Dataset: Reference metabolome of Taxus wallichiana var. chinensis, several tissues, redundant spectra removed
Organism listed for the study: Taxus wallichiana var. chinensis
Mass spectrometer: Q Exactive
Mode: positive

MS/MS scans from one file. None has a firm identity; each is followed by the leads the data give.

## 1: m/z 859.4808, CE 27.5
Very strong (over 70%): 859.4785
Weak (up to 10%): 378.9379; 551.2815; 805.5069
Ion formula probably C45H72NaO14+.

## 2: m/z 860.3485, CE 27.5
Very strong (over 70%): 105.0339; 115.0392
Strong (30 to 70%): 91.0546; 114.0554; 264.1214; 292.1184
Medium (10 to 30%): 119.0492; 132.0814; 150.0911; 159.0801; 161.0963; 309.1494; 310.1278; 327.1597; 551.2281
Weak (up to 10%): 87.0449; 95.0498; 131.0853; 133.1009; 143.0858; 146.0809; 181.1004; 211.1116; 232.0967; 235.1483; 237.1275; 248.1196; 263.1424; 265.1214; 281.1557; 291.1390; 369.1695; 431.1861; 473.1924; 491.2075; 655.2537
Main product ions: 309.1494 C20H21O3+, 292.1184 C15H18NO5+, 115.0392 C5H7O3+, 114.0554 C5H8NO2+, 105.0339 C7H5O+, 91.0546 C7H7+. Ion formula probably C46H54NO15+.
Ranked candidates: 30% C#CC(C)(C)OC(=O)NC(c1ccccc1)C(O)C(=O)OC1CC2(O)C(OC(=O)c3ccccc3)C3C4(OC(C)=O)COC4CC(O)C3(C)C(=O)C(OC(C)=O)C(=C1C)C2(C)C as [M+H]+ | 8% CC(=O)OC12COC1CC(O)C1(C)C(=O)C(O)C3=C(C)C(OC(=O)C(OC(=O)OC(C)(C)C)C(NC(=O)C(C)=O)c4ccccc4)CC(O)(C(OC(=O)c4ccccc4)C21)C3(C)C as [M+H-H2O]+ | 62% not listed

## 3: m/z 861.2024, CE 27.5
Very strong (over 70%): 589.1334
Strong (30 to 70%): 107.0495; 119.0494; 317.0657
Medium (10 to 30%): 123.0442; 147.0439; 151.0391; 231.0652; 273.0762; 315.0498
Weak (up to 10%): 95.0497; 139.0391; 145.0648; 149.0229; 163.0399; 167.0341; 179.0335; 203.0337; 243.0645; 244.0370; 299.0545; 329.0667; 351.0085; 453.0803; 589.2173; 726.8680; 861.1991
Fragments with one fitting formula: 139.0391 C7H7O3+, 123.0442 C7H7O2+, 107.0495 C7H7O+.

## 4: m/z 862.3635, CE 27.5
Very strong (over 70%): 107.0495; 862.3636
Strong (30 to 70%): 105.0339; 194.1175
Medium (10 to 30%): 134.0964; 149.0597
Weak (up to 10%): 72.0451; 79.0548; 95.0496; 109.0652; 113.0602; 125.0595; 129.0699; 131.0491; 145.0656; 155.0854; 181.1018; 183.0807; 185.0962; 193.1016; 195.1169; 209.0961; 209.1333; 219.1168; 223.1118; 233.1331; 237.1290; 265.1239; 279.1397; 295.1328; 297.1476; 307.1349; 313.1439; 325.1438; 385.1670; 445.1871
Fragments with one fitting formula: 134.0964 C9H12N+, 109.0652 C7H9O+, 107.0495 C7H7O+, 95.0496 C6H7O+, 79.0548 C6H7+.

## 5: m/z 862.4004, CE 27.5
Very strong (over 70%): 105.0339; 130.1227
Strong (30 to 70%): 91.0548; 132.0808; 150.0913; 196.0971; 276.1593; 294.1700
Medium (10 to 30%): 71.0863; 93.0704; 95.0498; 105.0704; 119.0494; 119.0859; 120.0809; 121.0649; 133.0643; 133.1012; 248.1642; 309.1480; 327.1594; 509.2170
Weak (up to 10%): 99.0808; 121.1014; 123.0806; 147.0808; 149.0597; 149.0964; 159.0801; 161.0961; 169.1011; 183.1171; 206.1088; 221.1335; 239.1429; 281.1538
[M+H]+ of C47H59NO14; a weak lead is N-Methyltaxol C, CCCCCC(=O)N(C)C(c1ccccc1)C(O)C(=O)OC1CC2(O)C(OC(=O)c3ccccc3)C3C4(OC(C)=O)COC4CC(O)C3(C)C(=O)C(OC(C)=O)C(=C1C)C2(C)C or something close to it.
Ranked candidates for C47H59NO14 [M+H]+: 42% N-Methyltaxol C, CCCCCC(=O)N(C)C(c1ccccc1)C(O)C(=O)OC1CC2(O)C(OC(=O)c3ccccc3)C3C4(OC(C)=O)COC4CC(O)C3(C)C(=O)C(OC(C)=O)C(=C1C)C2(C)C | 58% not listed

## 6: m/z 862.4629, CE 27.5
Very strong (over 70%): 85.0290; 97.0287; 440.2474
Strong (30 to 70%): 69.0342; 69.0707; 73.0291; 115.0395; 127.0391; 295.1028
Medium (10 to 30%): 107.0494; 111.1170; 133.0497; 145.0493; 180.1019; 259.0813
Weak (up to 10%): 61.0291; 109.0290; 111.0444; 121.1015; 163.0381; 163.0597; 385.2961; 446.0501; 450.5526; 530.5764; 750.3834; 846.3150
Ion formula probably C38H72NO20+.

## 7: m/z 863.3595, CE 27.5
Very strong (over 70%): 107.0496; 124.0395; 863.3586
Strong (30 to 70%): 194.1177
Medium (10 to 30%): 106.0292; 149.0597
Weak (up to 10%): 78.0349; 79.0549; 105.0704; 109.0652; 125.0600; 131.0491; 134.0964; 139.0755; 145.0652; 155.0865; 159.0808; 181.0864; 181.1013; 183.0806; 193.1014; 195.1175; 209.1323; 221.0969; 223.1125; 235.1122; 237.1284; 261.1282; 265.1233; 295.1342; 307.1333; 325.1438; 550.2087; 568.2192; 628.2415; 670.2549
Fragments with one fitting formula: 134.0964 C9H12N+, 124.0395 C6H6NO2+, 109.0652 C7H9O+, 107.0496 C7H7O+.

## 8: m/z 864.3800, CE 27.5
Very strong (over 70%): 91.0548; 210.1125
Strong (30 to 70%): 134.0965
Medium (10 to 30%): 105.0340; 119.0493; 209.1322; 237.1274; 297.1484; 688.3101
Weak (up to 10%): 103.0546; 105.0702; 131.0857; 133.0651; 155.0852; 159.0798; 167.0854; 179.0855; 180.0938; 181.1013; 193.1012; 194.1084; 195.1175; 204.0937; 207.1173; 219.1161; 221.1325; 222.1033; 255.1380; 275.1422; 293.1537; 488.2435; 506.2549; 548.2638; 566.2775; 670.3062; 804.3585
C46H58NO15+; most likely C46H57NO15 as [M+H]+. No structure assigned.

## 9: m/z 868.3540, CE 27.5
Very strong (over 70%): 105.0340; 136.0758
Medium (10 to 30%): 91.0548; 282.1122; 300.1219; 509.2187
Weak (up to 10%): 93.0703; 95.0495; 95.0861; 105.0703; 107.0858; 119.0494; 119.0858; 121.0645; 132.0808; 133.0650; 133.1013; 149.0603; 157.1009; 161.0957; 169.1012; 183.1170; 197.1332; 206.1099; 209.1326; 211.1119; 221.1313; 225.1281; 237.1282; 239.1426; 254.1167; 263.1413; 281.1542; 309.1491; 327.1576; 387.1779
[M+H]+ of C48H53NO14; a weak lead is CC(=O)OC1C(=O)C2(C)C(O)CC3OCC3(OC(C)=O)C2C(OC(=O)c2ccccc2)C2(O)CC(OC(=O)C(O)C(NC(=O)c3ccccc3)c3ccc(C)cc3)C(C)=C1C2(C)C or something close to it.

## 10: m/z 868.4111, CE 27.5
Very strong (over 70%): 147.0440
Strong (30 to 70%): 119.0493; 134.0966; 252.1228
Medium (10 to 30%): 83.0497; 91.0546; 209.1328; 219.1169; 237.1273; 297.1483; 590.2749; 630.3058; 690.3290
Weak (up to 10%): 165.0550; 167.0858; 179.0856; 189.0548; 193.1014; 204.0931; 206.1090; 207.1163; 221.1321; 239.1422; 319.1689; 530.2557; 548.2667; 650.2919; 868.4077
Fragments with one fitting formula: 134.0966 C9H12N+, 91.0546 C7H7+, 83.0497 C5H7O+.

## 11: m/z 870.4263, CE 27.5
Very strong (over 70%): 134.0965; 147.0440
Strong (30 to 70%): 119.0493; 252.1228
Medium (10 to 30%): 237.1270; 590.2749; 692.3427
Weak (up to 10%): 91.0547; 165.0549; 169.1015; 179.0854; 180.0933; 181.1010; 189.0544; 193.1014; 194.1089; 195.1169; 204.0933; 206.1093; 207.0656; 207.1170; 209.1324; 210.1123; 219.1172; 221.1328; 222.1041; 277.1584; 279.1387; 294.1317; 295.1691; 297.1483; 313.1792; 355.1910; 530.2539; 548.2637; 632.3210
Fragments with one fitting formula: 134.0965 C9H12N+, 91.0547 C7H7+.

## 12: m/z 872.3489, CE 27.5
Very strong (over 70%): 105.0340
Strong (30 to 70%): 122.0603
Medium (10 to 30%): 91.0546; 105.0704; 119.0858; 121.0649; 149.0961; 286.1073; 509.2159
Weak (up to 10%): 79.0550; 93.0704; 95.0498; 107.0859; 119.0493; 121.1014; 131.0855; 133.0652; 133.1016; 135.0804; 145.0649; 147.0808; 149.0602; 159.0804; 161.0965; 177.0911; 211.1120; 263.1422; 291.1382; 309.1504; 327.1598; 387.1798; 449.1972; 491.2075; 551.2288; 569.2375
Main product ions: 286.1073 C16H16NO4+, 122.0603 C7H8NO+, 105.0340 C7H5O+. [M+H]+ of C47H53NO15; a weak lead is CC(=O)OCC1(O)C(O)CC(O)C2(C)C(=O)C(OC(C)=O)C3=C(C)C(OC(=O)C(O)C(NC(=O)c4ccccc4)c4ccccc4)CC(O)(C(OC(=O)c4ccccc4)C12)C3(C)C or something close to it.
Ranked candidates: 10% CC(=O)OC1C(=O)C2(C)C(O)CC(OC(C)=O)C(O)(COC(=O)c3ccccc3)C2C(O)C2(O)CC(OC(=O)C(O)C(NC(=O)c3ccccc3)c3ccccc3)C(C)=C1C2(C)C as [M+H]+ | 7% CC(=O)OCC1(O)C(O)CC(O)C2(C)C(=O)C(OC(C)=O)C3=C(C)C(OC(=O)C(O)C(NC(=O)c4ccccc4)c4ccccc4)CC(O)(C(OC(=O)c4ccccc4)C12)C3(C)C as [M+H]+ | 4% CC(=O)OC1C(=O)C2(C)C(O)CC3OCC3(OC(C)=O)C2C(OC(=O)c2ccccc2)C2(O)CC(OC(=O)C(O)C(OC(=O)c3ccccc3)c3ccccc3)C(C)=C1C2(C)C as [M+NH4]+ | 4% CC(=O)OC1C(=O)C2(C)C(O)CC3OCC3(OC(C)=O)C2C(OC(=O)c2ccccc2)C2(O)CC(OC(=O)C(O)C(NC(=O)c3ccccc3)c3ccccc3)C(C)C1(O)C2(C)C as [M+H]+ (in silico) | 75% not listed

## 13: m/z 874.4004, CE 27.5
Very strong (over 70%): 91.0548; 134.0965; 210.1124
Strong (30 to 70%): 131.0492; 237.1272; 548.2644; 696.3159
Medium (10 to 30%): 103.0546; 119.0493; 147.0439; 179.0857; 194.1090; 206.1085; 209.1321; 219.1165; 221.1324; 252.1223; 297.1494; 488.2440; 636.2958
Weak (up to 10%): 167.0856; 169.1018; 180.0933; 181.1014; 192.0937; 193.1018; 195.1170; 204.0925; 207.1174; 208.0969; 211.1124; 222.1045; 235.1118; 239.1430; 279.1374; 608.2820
C48H60NO14+; most likely C48H59NO14 as [M+H]+. No structure assigned.

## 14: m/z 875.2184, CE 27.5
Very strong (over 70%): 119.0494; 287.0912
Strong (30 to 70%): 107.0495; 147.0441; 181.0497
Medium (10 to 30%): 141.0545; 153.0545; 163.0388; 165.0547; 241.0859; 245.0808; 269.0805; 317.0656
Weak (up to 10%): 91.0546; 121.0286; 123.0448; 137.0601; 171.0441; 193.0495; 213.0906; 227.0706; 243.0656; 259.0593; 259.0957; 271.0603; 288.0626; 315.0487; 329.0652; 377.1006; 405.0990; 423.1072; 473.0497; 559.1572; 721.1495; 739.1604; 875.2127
Fragments with one fitting formula: 153.0545 C8H9O3+, 141.0545 C7H9O3+, 137.0601 C8H9O2+, 107.0495 C7H7O+.

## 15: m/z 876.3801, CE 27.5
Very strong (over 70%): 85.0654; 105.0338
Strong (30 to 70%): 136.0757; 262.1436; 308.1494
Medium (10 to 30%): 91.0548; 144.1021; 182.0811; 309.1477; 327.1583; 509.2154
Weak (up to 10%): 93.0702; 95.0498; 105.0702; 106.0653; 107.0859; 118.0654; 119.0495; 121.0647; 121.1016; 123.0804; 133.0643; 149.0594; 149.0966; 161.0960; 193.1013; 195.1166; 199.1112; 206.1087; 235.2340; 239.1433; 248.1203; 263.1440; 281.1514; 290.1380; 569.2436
C47H58NO15+; most likely C47H57NO15 as [M+H]+. No structure assigned.
Ranked candidates for C47H57NO15 [M+H]+: 8% CC(=O)OC1C(=O)C2(C)C(O)CC3OCC3(OC(=O)C3CC3)C2C(OC(=O)c2ccccc2)C2(O)CC(OC(=O)C(O)C(NC(=O)OC(C)(C)C)c3ccccc3)C(C)=C1C2(C)C | 5% CC(=O)OC1C(=O)C2(C)C(O)CC3OCC3(OC(C)=O)C2C(OC(=O)c2ccccc2)C2(O)CC(OC(=O)C(O)C(NC(=O)OC3CCCCC3)c3ccccc3)C(C)=C1C2(C)C | 3% CCCCC(=O)NC(c1ccccc1)C(OC(C)=O)C(=O)OC1CC2(O)C(OC(=O)c3ccccc3)C3C4(OC(C)=O)COC4CC(O)C3(C)C(=O)C(OC(C)=O)C(=C1C)C2(C)C (in silico) | 84% not listed

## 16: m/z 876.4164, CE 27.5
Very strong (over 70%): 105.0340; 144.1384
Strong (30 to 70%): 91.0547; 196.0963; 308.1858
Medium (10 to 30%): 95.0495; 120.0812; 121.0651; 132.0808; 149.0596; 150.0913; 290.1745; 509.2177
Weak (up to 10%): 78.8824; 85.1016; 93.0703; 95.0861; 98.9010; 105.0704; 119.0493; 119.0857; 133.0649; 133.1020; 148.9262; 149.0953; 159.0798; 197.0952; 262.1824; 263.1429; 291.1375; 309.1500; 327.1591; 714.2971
C48H62NO14+; most likely C48H61NO14 as [M+H]+. No structure assigned.
Ranked candidates: 5% CCC(C)CCCC(=O)NC(c1ccccc1)C(O)C(=O)OC1CC2(O)C(OC(=O)c3ccccc3)C3C4(OC(C)=O)COC4CC(O)C3(C)C(=O)C(OC(C)=O)C(=C1C)C2(C)C as [M+H]+ (in silico) | 4% COC1C(=O)C2(C)C(OC)CC3OCC3(OC(C)=O)C2C(OC(=O)c2ccccc2)C2(O)CC(OC(=O)C3OC(C)(C)N(C(=O)OC(C)(C)C)C3c3ccccc3)C(C)=C1C2(C)C as [M+H]+ | 4% CCCCCCC(=O)N(C)C(c1ccccc1)C(O)C(=O)OC1CC2(O)C(OC(=O)c3ccccc3)C3C4(OC(C)=O)COC4CC(O)C3(C)C(=O)C(OC(C)=O)C(=C1C)C2(C)C as [M+H]+ (in silico) | 4% CC(=O)OC1C(=O)C2(C)C(O)CC3OCC3(OC(C)=O)C2C(OC(=O)c2ccccc2)C2(O)CC(OC(=O)C(O)C(NC(=O)CC3CCCCC3)C3C=CC=CC3)C(C)=C1C2(C)C as [M+H]+ | 4% CCCCCCCCCC(=O)NC(c1ccco1)C(O)C(=O)OC1CC2(O)C(OC(=O)c3ccccc3)C3C4(OC(C)=O)COC4CC(O)C3(C)C(=O)C(OC(C)=O)C(=C1C)C2(C)C as [M+H-H2O]+ | 79% not listed
